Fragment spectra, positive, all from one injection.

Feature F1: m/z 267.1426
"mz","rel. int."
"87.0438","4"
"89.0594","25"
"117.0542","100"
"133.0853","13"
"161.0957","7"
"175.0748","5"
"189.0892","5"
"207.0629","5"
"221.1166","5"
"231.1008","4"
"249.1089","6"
Fragments with one fitting formula: 133.0853 C6H13O3+, 117.0542 C5H9O3+, 89.0594 C4H9O2+. tR 3.3 min.

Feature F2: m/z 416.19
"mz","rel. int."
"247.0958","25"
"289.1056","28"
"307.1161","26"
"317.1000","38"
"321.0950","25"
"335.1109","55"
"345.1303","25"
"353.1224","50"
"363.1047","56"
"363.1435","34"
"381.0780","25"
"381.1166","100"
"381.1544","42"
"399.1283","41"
Reads as metal adduct ion. (p = 0.86). tR 3.4 min.

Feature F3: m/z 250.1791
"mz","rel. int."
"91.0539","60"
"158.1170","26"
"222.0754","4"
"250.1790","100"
Fragments with one fitting formula: 158.1170 C8H16NO2+, 91.0539 C7H7+. tR 3.4 min.

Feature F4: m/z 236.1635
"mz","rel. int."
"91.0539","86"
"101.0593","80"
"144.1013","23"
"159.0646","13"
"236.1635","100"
Fragments with one fitting formula: 144.1013 C7H14NO2+, 101.0593 C5H9O2+, 91.0539 C7H7+. tR 3.4 min.

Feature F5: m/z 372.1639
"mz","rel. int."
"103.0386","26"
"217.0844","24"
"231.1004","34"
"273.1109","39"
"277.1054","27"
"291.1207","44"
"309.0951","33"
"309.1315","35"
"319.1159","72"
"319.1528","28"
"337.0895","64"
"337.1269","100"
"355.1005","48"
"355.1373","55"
Fragments with one fitting formula: 103.0386 C4H7O3+. tR 3.4 min.

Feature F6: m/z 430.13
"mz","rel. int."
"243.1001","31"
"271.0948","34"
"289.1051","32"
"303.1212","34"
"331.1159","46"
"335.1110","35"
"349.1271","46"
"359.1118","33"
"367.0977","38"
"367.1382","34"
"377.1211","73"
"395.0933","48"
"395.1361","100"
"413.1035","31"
Unknown. tR 3.5 min.

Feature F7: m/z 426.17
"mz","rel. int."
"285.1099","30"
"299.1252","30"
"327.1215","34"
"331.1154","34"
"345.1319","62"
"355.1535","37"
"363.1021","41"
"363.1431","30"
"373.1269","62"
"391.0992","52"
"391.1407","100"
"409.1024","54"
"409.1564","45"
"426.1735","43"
No confident match or formula. tR 3.6 min.

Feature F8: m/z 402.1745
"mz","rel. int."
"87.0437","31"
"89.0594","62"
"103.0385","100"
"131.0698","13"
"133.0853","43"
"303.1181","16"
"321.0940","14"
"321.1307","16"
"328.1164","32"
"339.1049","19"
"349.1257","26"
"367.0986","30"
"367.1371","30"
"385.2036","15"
Fragments with one fitting formula: 133.0853 C6H13O3+, 131.0698 C6H11O3+, 103.0385 C4H7O3+, 89.0594 C4H9O2+, 87.0437 C4H7O2+. tR 3.6 min.

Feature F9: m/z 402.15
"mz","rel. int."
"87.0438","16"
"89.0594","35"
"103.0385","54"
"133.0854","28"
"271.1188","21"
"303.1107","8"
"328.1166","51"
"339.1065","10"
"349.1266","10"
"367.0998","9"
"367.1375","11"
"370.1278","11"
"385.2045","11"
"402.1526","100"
Fragments with one fitting formula: 133.0854 C6H13O3+, 103.0385 C4H7O3+, 89.0594 C4H9O2+, 87.0438 C4H7O2+. tR 3.7 min.

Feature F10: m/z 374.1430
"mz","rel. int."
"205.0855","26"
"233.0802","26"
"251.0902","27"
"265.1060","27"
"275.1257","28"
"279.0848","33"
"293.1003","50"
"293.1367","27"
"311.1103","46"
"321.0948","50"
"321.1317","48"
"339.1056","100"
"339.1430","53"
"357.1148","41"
No confident match or formula. tR 3.7 min.

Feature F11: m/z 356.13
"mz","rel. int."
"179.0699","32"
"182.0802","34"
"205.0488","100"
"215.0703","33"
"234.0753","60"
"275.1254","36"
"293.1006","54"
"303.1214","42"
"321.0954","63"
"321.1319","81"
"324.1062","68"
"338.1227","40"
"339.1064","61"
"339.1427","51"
No confident match or formula. tR 3.7 min.

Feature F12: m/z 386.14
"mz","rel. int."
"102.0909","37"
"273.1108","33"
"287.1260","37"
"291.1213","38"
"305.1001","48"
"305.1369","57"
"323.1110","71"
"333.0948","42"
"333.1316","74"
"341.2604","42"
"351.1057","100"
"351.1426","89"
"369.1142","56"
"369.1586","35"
Fragments with one fitting formula: 102.0909 C5H12NO+. tR 3.7 min.

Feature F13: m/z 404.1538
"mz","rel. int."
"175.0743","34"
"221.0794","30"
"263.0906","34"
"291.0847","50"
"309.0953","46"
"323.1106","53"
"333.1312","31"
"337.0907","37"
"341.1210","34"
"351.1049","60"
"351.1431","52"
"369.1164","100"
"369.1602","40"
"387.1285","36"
Not annotated. tR 3.7 min.

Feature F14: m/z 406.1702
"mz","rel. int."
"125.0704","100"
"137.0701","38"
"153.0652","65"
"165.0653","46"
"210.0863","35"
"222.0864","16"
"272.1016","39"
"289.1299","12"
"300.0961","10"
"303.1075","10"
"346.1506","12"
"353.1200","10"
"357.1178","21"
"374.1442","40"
Fragments with one fitting formula: 153.0652 C7H9N2O2+, 137.0701 C7H9N2O+, 125.0704 C6H9N2O+. tR 3.8 min.

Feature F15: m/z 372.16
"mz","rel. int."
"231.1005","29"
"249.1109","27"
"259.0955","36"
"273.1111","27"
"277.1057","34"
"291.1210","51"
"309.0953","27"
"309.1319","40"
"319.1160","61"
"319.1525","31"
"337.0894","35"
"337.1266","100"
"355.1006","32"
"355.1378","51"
Likely calcium adduct ion: CaC17H31NO3Cl+. (p = 0.57). tR 3.8 min.

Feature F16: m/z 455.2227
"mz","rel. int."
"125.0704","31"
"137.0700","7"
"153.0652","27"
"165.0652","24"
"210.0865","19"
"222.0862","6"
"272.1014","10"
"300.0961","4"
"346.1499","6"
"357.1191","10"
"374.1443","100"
Fragments with one fitting formula: 153.0652 C7H9N2O2+, 125.0704 C6H9N2O+. tR 3.9 min.

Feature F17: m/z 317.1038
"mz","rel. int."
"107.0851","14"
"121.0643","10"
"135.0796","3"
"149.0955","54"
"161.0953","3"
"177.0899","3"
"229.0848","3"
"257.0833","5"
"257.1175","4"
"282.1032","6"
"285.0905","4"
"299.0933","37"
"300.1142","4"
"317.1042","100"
Fragments with one fitting formula: 149.0955 C10H13O+, 135.0796 C9H11O+, 121.0643 C8H9O+, 107.0851 C8H11+. tR 4.0 min.

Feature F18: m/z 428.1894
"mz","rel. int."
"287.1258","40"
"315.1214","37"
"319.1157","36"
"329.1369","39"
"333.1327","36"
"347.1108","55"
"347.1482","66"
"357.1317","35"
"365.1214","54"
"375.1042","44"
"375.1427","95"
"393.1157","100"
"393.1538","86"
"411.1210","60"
No annotation. tR 4.0 min.

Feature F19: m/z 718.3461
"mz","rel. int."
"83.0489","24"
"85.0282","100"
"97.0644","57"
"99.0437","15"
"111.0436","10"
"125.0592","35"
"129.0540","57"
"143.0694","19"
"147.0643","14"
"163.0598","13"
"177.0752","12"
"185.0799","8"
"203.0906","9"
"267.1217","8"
Fragments with one fitting formula: 143.0694 C7H11O3+, 129.0540 C6H9O3+, 125.0592 C7H9O2+, 111.0436 C6H7O2+, 99.0437 C5H7O2+, 97.0644 C6H9O+, 85.0282 C4H5O2+, 83.0489 C5H7O+. tR 4.0 min.

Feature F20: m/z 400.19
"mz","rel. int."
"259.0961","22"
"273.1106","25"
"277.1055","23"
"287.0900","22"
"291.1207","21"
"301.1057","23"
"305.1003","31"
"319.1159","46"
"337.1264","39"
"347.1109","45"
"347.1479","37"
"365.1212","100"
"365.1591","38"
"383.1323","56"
Reads as metal adduct ion. (p = 0.67). tR 4.0 min.

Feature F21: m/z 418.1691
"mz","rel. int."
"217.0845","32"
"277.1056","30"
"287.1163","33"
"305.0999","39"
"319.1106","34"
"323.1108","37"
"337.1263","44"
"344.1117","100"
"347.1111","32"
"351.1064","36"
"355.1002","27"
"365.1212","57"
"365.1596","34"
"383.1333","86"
No annotation. tR 4.1 min.

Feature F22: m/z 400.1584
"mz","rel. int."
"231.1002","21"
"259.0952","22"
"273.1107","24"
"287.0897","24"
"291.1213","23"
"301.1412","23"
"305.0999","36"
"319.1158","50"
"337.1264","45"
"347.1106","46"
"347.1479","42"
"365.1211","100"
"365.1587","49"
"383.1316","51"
No confident match or formula. tR 4.1 min.

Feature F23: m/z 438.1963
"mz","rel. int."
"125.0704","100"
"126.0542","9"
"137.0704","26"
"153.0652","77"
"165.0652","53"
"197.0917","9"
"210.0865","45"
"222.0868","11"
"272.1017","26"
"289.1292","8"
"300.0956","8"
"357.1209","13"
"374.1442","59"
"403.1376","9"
Fragments with one fitting formula: 153.0652 C7H9N2O2+, 137.0704 C7H9N2O+, 126.0542 C6H8NO2+, 125.0704 C6H9N2O+. tR 4.1 min.

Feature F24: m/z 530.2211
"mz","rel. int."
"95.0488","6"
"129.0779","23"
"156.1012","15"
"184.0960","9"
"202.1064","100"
Fragments with one fitting formula: 156.1012 C8H14NO2+, 95.0488 C6H7O+. tR 4.2 min.

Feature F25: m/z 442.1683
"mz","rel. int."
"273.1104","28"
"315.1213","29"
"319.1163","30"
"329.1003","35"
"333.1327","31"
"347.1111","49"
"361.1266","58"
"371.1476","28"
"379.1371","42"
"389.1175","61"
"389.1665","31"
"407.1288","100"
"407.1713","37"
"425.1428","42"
No confident match or formula. tR 4.3 min.

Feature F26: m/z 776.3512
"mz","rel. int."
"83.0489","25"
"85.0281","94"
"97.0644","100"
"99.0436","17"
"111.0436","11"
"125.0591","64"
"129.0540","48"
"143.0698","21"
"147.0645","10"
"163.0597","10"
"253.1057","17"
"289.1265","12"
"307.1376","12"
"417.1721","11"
Fragments with one fitting formula: 163.0597 C6H11O5+, 143.0698 C7H11O3+, 129.0540 C6H9O3+, 125.0591 C7H9O2+, 111.0436 C6H7O2+, 99.0436 C5H7O2+, 97.0644 C6H9O+, 85.0281 C4H5O2+, 83.0489 C5H7O+. tR 4.3 min.

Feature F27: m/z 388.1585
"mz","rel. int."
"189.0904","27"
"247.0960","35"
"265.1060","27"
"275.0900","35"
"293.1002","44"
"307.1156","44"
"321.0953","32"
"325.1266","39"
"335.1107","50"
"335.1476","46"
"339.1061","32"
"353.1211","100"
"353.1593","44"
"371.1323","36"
No confident match or formula. tR 4.4 min.

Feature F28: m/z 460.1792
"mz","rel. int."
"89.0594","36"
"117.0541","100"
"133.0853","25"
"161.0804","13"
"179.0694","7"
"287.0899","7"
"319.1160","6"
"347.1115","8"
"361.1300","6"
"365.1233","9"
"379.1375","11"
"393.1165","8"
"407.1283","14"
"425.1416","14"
Fragments with one fitting formula: 161.0804 C7H13O4+, 133.0853 C6H13O3+, 117.0541 C5H9O3+, 89.0594 C4H9O2+. tR 4.5 min.

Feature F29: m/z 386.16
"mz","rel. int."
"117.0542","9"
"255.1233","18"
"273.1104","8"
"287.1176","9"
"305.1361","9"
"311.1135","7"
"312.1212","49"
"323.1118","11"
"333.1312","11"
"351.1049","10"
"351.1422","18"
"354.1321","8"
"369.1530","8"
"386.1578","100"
Fragments with one fitting formula: 117.0542 C5H9O3+. tR 4.5 min.

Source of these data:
Source given for the study: environmental samples
Acquired on: Q Exactive
Study design: Non-targeted LC-MS/MS of dissolved organic matter extracted from Amazon rain-forest soil water. Samples appear to be taken at several sites, replicate plots and depths or times, alongside blanks and QC runs.
Setting: Amazon rain-forest soil
Extract: solid phase extraction (PPL), methanol
Method: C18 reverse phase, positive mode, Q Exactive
Material: soil dissolved organic matter
Project: Soil DOM
